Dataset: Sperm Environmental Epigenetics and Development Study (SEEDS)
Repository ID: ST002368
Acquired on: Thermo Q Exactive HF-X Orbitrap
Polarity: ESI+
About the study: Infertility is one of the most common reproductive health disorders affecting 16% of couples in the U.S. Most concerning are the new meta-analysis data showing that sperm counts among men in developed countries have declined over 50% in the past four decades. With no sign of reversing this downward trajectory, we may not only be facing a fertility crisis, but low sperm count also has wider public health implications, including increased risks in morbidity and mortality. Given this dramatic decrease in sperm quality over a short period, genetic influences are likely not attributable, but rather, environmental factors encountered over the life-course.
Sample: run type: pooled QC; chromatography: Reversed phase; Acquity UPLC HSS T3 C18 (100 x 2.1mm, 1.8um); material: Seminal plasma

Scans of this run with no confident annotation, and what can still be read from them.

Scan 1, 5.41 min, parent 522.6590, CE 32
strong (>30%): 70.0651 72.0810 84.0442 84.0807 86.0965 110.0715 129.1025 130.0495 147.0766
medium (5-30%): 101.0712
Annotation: Small ions: 147.0766 C5H11N2O3+, 130.0495 C5H8NO3+, 129.1025 C6H13N2O+, 110.0715 C5H8N3+, 101.0712 C4H9N2O+, 86.0965 C5H12N+, 84.0807 C5H10N+, 84.0442 C4H6NO+, 72.0810 C4H10N+, 70.0651 C4H8N+. Possible markers: 110.0715 (histidine immonium), 86.0965 (leucine or isoleucine immonium), 84.0807 (lysine or pipecolate immonium). The spectrum may be mixed.

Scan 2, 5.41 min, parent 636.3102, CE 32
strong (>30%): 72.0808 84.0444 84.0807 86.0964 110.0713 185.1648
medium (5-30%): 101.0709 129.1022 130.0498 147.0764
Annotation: Small ions: 147.0764 C5H11N2O3+, 130.0498 C5H8NO3+, 129.1022 C6H13N2O+, 110.0713 C5H8N3+, 101.0709 C4H9N2O+, 86.0964 C5H12N+, 84.0807 C5H10N+, 84.0444 C4H6NO+, 72.0808 C4H10N+. Possible markers: 110.0713 (histidine immonium), 86.0964 (leucine or isoleucine immonium), 84.0807 (lysine or pipecolate immonium). The spectrum may be mixed.

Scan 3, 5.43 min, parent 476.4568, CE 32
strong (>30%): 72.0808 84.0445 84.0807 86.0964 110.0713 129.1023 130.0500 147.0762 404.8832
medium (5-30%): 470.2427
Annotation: Small ions: 147.0762 C5H11N2O3+, 130.0500 C5H8NO3+, 129.1023 C6H13N2O+, 110.0713 C5H8N3+, 86.0964 C5H12N+, 84.0807 C5H10N+, 84.0445 C4H6NO+, 72.0808 C4H10N+. Possible markers: 110.0713 (histidine immonium), 86.0964 (leucine or isoleucine immonium), 84.0807 (lysine or pipecolate immonium). The spectrum may be mixed.

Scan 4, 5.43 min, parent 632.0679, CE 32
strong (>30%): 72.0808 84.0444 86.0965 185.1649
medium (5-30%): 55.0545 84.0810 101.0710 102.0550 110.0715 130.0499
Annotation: Small ions: 130.0499 C5H8NO3+, 110.0715 C5H8N3+, 102.0550 C4H8NO2+, 101.0710 C4H9N2O+, 86.0965 C5H12N+, 84.0810 C5H10N+, 84.0444 C4H6NO+, 72.0808 C4H10N+, 55.0545 C4H7+. Possible markers: 110.0715 (histidine immonium), 86.0965 (leucine or isoleucine immonium), 84.0810 (lysine or pipecolate immonium). The spectrum may be mixed.

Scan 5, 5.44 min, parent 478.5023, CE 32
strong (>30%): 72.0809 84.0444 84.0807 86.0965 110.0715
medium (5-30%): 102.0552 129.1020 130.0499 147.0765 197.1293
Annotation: Small ions: 147.0765 C5H11N2O3+, 130.0499 C5H8NO3+, 129.1020 C6H13N2O+, 110.0715 C5H8N3+, 102.0552 C4H8NO2+, 86.0965 C5H12N+, 84.0807 C5H10N+, 84.0444 C4H6NO+, 72.0809 C4H10N+. Possible markers: 110.0715 (histidine immonium), 86.0965 (leucine or isoleucine immonium), 84.0807 (lysine or pipecolate immonium). The spectrum may be mixed.

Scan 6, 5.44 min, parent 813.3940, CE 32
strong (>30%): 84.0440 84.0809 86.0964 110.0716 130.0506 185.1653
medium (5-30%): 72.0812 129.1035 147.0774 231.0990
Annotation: Small ions: 110.0716 C5H8N3+, 86.0964 C5H12N+, 84.0809 C5H10N+, 84.0440 C4H6NO+, 72.0812 C4H10N+. Possible markers: 110.0716 (histidine immonium), 86.0964 (leucine or isoleucine immonium), 84.0809 (lysine or pipecolate immonium). The spectrum may be mixed.

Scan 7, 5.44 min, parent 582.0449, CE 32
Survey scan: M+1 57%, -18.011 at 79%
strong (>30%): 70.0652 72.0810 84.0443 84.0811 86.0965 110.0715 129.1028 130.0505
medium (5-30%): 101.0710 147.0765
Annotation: Small ions: 147.0765 C5H11N2O3+, 130.0505 C5H8NO3+, 129.1028 C6H13N2O+, 110.0715 C5H8N3+, 101.0710 C4H9N2O+, 86.0965 C5H12N+, 84.0811 C5H10N+, 84.0443 C4H6NO+, 72.0810 C4H10N+, 70.0652 C4H8N+. Possible markers: 110.0715 (histidine immonium), 86.0965 (leucine or isoleucine immonium), 84.0811 (lysine or pipecolate immonium).

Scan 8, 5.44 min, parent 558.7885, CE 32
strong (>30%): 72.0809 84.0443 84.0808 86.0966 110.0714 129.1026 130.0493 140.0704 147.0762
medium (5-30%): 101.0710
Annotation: Small ions: 147.0762 C5H11N2O3+, 140.0704 C7H10NO2+, 129.1026 C6H13N2O+, 110.0714 C5H8N3+, 101.0710 C4H9N2O+, 86.0966 C5H12N+, 84.0808 C5H10N+, 84.0443 C4H6NO+, 72.0809 C4H10N+. Possible markers: 110.0714 (histidine immonium), 86.0966 (leucine or isoleucine immonium), 84.0808 (lysine or pipecolate immonium). The spectrum may be mixed.

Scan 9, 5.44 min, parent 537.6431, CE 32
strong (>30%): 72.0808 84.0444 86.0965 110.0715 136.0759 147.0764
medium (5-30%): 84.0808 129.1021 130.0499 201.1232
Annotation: Small ions: 147.0764 C5H11N2O3+, 136.0759 C8H10NO+, 130.0499 C5H8NO3+, 129.1021 C6H13N2O+, 110.0715 C5H8N3+, 86.0965 C5H12N+, 84.0808 C5H10N+, 84.0444 C4H6NO+, 72.0808 C4H10N+. Possible markers: 136.0759 (tyrosine immonium), 110.0715 (histidine immonium), 86.0965 (leucine or isoleucine immonium). The spectrum may be mixed.

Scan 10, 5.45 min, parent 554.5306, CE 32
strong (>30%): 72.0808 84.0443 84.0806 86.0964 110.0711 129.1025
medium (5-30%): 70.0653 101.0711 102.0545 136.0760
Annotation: Small ions: 136.0760 C8H10NO+, 129.1025 C6H13N2O+, 110.0711 C5H8N3+, 102.0545 C4H8NO2+, 101.0711 C4H9N2O+, 86.0964 C5H12N+, 84.0806 C5H10N+, 84.0443 C4H6NO+, 72.0808 C4H10N+, 70.0653 C4H8N+. Possible markers: 136.0760 (tyrosine immonium), 110.0711 (histidine immonium), 86.0964 (leucine or isoleucine immonium).

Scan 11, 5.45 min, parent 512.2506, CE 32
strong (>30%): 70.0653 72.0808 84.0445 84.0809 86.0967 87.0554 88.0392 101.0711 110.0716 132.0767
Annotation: Small ions: 110.0716 C5H8N3+, 101.0711 C4H9N2O+, 88.0392 C3H6NO2+, 87.0554 C3H7N2O+, 86.0967 C5H12N+, 84.0809 C5H10N+, 84.0445 C4H6NO+, 72.0808 C4H10N+, 70.0653 C4H8N+. Possible markers: 110.0716 (histidine immonium), 86.0967 (leucine or isoleucine immonium), 84.0809 (lysine or pipecolate immonium). Candidate ion formulas, none certain: C26H34N5O6+, score 0.13. The spectrum may be mixed.

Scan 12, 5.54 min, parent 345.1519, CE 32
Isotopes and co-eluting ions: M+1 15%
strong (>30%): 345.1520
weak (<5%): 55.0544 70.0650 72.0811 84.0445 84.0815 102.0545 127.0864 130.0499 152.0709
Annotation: Candidate ion formulas, none certain: C12H21N6O6+, score 0.61. If right, neutral C12H20N6O6, [M+H]+. Under C12H21N6O6+: fragment formulas: 152.0709 C8H10NO2+, 130.0499 C5H8NO3+, 127.0864 C6H11N2O+, 102.0545 C4H8NO2+, 84.0815 C5H10N+, 84.0445 C4H6NO+, 72.0811 C4H10N+, 70.0650 C4H8N+, 55.0544 C4H7+.

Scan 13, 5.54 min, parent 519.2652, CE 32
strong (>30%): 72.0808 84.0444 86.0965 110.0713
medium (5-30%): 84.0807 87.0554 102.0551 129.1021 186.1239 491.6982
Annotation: Small ions: 129.1021 C6H13N2O+, 110.0713 C5H8N3+, 102.0551 C4H8NO2+, 87.0554 C3H7N2O+, 86.0965 C5H12N+, 84.0807 C5H10N+, 84.0444 C4H6NO+, 72.0808 C4H10N+. Possible markers: 110.0713 (histidine immonium), 86.0965 (leucine or isoleucine immonium), 84.0807 (lysine or pipecolate immonium). The spectrum may be mixed.

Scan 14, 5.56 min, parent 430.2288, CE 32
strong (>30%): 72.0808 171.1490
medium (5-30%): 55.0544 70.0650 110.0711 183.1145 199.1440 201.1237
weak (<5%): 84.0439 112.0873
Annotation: Small ions: 171.1490 C9H19N2O+, 110.0711 C5H8N3+, 72.0808 C4H10N+, 70.0650 C4H8N+, 55.0544 C4H7+.

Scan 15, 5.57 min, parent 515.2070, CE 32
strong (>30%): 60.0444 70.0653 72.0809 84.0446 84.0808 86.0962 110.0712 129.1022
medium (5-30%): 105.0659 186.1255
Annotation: Small ions: 129.1022 C6H13N2O+, 110.0712 C5H8N3+, 105.0659 C3H9N2O2+, 86.0962 C5H12N+, 84.0808 C5H10N+, 84.0446 C4H6NO+, 72.0809 C4H10N+, 70.0653 C4H8N+, 60.0444 C2H6NO+. Possible markers: 110.0712 (histidine immonium), 86.0962 (leucine or isoleucine immonium), 84.0808 (lysine or pipecolate immonium). The spectrum may be mixed.

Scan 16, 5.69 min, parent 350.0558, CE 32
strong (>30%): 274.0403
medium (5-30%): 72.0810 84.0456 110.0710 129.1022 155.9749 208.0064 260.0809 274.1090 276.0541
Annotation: Small ions: 129.1022 C6H13N2O+, 110.0710 C5H8N3+, 72.0810 C4H10N+.

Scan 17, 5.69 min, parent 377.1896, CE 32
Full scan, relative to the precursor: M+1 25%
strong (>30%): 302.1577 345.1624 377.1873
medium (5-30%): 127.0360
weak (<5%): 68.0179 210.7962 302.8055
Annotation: Mass differences fit C2H5NO2 to 302.1577. Candidate ion formulas, none certain: C20H29N2O3S+, score 0.51. If right, neutral C20H28N2O3S, [M+H]+. Under C20H29N2O3S+: fragment formulas: 345.1624 C19H25N2O2S+, 302.1577 C18H24NOS+.

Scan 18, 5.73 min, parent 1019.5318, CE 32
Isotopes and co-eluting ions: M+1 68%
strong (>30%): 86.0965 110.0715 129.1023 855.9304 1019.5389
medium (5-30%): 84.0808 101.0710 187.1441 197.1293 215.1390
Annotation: Small ions: 129.1023 C6H13N2O+, 110.0715 C5H8N3+, 101.0710 C4H9N2O+, 86.0965 C5H12N+, 84.0808 C5H10N+. Possible markers: 110.0715 (histidine immonium), 86.0965 (leucine or isoleucine immonium), 84.0808 (lysine or pipecolate immonium).

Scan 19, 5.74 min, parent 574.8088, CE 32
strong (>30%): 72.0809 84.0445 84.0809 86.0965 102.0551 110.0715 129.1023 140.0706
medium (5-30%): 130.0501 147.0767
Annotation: Small ions: 147.0767 C5H11N2O3+, 140.0706 C7H10NO2+, 130.0501 C5H8NO3+, 129.1023 C6H13N2O+, 110.0715 C5H8N3+, 102.0551 C4H8NO2+, 86.0965 C5H12N+, 84.0809 C5H10N+, 84.0445 C4H6NO+, 72.0809 C4H10N+. Possible markers: 110.0715 (histidine immonium), 86.0965 (leucine or isoleucine immonium), 84.0809 (lysine or pipecolate immonium). The spectrum may be mixed.

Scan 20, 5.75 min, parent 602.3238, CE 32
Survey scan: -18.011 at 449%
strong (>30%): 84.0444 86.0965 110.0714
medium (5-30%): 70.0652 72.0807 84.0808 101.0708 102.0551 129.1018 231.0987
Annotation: Small ions: 110.0714 C5H8N3+, 102.0551 C4H8NO2+, 101.0708 C4H9N2O+, 86.0965 C5H12N+, 84.0808 C5H10N+, 84.0444 C4H6NO+, 72.0807 C4H10N+, 70.0652 C4H8N+. Possible markers: 110.0714 (histidine immonium), 86.0965 (leucine or isoleucine immonium), 84.0808 (lysine or pipecolate immonium).

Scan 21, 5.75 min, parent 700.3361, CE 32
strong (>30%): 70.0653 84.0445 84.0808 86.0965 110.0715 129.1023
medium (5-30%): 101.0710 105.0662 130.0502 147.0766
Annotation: Small ions: 147.0766 C5H11N2O3+, 130.0502 C5H8NO3+, 129.1023 C6H13N2O+, 110.0715 C5H8N3+, 105.0662 C3H9N2O2+, 101.0710 C4H9N2O+, 86.0965 C5H12N+, 84.0808 C5H10N+, 84.0445 C4H6NO+, 70.0653 C4H8N+. Possible markers: 110.0715 (histidine immonium), 86.0965 (leucine or isoleucine immonium), 84.0808 (lysine or pipecolate immonium). The spectrum may be mixed.

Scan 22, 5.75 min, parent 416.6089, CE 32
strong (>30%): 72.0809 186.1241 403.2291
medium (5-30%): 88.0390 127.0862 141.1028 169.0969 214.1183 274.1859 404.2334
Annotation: Small ions: 169.0969 C8H13N2O2+, 141.1028 C7H13N2O+, 88.0390 C3H6NO2+, 72.0809 C4H10N+. The spectrum may be mixed.

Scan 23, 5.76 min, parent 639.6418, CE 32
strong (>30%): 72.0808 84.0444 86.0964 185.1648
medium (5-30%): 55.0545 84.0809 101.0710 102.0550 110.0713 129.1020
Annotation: Small ions: 129.1020 C6H13N2O+, 110.0713 C5H8N3+, 102.0550 C4H8NO2+, 101.0710 C4H9N2O+, 86.0964 C5H12N+, 84.0809 C5H10N+, 84.0444 C4H6NO+, 72.0808 C4H10N+, 55.0545 C4H7+. Possible markers: 110.0713 (histidine immonium), 86.0964 (leucine or isoleucine immonium), 84.0809 (lysine or pipecolate immonium). Candidate ion formulas, none certain: C40H83N2O3+, score 0.15. The spectrum may be mixed.

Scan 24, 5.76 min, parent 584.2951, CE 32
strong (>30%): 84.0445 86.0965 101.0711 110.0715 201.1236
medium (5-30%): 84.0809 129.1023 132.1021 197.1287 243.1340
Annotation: Small ions: 132.1021 C6H14NO2+, 129.1023 C6H13N2O+, 110.0715 C5H8N3+, 101.0711 C4H9N2O+, 86.0965 C5H12N+, 84.0809 C5H10N+, 84.0445 C4H6NO+. Possible markers: 110.0715 (histidine immonium), 86.0965 (leucine or isoleucine immonium), 84.0809 (lysine or pipecolate immonium). Candidate ion formulas, none certain: C29H43N3NaO8+, score 0.08. The spectrum may be mixed.

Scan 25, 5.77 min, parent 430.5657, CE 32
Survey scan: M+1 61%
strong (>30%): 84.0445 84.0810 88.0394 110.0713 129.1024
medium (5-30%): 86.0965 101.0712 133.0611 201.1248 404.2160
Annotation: Small ions: 129.1024 C6H13N2O+, 110.0713 C5H8N3+, 101.0712 C4H9N2O+, 88.0394 C3H6NO2+, 86.0965 C5H12N+, 84.0810 C5H10N+, 84.0445 C4H6NO+. Possible markers: 110.0713 (histidine immonium), 86.0965 (leucine or isoleucine immonium), 84.0810 (lysine or pipecolate immonium).

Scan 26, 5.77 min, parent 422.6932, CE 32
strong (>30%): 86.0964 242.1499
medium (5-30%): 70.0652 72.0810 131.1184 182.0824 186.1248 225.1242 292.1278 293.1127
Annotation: Small ions: 131.1184 C6H15N2O+, 86.0964 C5H12N+, 72.0810 C4H10N+, 70.0652 C4H8N+. Possible markers: 86.0964 (leucine or isoleucine immonium), 70.0652 (proline immonium). The spectrum may be mixed.

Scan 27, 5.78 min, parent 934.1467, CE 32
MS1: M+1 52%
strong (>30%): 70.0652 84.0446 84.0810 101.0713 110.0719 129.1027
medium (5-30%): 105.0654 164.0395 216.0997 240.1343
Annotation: Small ions: 129.1027 C6H13N2O+, 105.0654 C3H9N2O2+, 101.0713 C4H9N2O+, 84.0810 C5H10N+, 84.0446 C4H6NO+, 70.0652 C4H8N+. Possible markers: 84.0810 (lysine or pipecolate immonium), 84.0446 (glutamate or glutamine fragment), 70.0652 (proline immonium).

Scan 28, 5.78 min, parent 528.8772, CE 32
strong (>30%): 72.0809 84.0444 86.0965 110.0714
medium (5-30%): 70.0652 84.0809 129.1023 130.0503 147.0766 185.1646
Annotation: Small ions: 147.0766 C5H11N2O3+, 130.0503 C5H8NO3+, 129.1023 C6H13N2O+, 110.0714 C5H8N3+, 86.0965 C5H12N+, 84.0809 C5H10N+, 84.0444 C4H6NO+, 72.0809 C4H10N+, 70.0652 C4H8N+. Possible markers: 110.0714 (histidine immonium), 86.0965 (leucine or isoleucine immonium), 84.0809 (lysine or pipecolate immonium). The spectrum may be mixed.

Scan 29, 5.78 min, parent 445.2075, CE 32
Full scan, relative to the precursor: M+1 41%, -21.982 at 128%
strong (>30%): 84.0446 [C4H6NO+] 110.0715 [C5H8N3+] 120.0808 [C8H10N+] 189.0874 [C7H13N2O4+] 282.1412 445.2079 [C20H30N4NaO6+ (precursor)]
medium (5-30%): 60.0446 [C2H6NO+] 70.0653 [C4H8N+] 84.0808 [C5H10N+] 129.1021 [C6H13N2O+]
Annotation: Best ion formula, uncertain: C20H30N4NaO6+. Another ion of the same compound would help confirm this.

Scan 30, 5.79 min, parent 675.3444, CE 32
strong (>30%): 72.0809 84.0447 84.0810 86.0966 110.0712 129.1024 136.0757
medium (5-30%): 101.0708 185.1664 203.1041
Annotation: Small ions: 136.0757 C8H10NO+, 129.1024 C6H13N2O+, 110.0712 C5H8N3+, 101.0708 C4H9N2O+, 86.0966 C5H12N+, 84.0810 C5H10N+, 84.0447 C4H6NO+, 72.0809 C4H10N+. Possible markers: 136.0757 (tyrosine immonium), 110.0712 (histidine immonium), 86.0966 (leucine or isoleucine immonium). The spectrum may be mixed.

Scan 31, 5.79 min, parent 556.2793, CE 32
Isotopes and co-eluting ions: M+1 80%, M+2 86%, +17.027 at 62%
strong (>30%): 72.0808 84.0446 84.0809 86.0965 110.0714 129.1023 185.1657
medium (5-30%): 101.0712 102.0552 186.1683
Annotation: Small ions: 129.1023 C6H13N2O+, 110.0714 C5H8N3+, 102.0552 C4H8NO2+, 101.0712 C4H9N2O+, 86.0965 C5H12N+, 84.0809 C5H10N+, 84.0446 C4H6NO+, 72.0808 C4H10N+. Possible markers: 110.0714 (histidine immonium), 86.0965 (leucine or isoleucine immonium), 84.0809 (lysine or pipecolate immonium).

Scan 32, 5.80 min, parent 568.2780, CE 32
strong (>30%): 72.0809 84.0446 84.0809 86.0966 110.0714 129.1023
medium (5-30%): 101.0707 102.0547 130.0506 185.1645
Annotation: Small ions: 129.1023 C6H13N2O+, 110.0714 C5H8N3+, 102.0547 C4H8NO2+, 101.0707 C4H9N2O+, 86.0966 C5H12N+, 84.0809 C5H10N+, 84.0446 C4H6NO+, 72.0809 C4H10N+. Possible markers: 110.0714 (histidine immonium), 86.0966 (leucine or isoleucine immonium), 84.0809 (lysine or pipecolate immonium). The spectrum may be mixed.

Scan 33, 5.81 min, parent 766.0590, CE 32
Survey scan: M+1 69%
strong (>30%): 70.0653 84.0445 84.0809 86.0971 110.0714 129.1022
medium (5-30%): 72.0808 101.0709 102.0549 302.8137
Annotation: Small ions: 129.1022 C6H13N2O+, 110.0714 C5H8N3+, 102.0549 C4H8NO2+, 101.0709 C4H9N2O+, 84.0809 C5H10N+, 84.0445 C4H6NO+, 72.0808 C4H10N+, 70.0653 C4H8N+. Possible markers: 110.0714 (histidine immonium), 84.0809 (lysine or pipecolate immonium), 84.0445 (glutamate or glutamine fragment).

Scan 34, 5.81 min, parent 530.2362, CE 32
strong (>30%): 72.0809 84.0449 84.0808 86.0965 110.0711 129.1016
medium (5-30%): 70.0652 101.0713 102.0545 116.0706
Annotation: Small ions: 116.0706 C5H10NO2+, 110.0711 C5H8N3+, 102.0545 C4H8NO2+, 101.0713 C4H9N2O+, 86.0965 C5H12N+, 84.0808 C5H10N+, 84.0449 C4H6NO+, 72.0809 C4H10N+, 70.0652 C4H8N+. Possible markers: 110.0711 (histidine immonium), 86.0965 (leucine or isoleucine immonium), 84.0808 (lysine or pipecolate immonium). The spectrum may be mixed.
